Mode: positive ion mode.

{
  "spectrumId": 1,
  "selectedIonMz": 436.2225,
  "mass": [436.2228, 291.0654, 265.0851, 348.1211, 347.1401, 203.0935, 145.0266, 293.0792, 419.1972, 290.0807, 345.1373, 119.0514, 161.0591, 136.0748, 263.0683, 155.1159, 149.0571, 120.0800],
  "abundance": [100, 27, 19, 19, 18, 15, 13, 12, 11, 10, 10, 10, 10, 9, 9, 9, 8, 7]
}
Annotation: Best ion formula, uncertain: C25H30N3O4+. (p = 0.54). RT 213 s.

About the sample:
Species: Homo sapiens
Acquired on: maXis
Study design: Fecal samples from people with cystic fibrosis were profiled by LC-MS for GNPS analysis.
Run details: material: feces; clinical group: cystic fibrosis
Dataset: CF Fecal study
Tags: cystic fibrosis, fecal
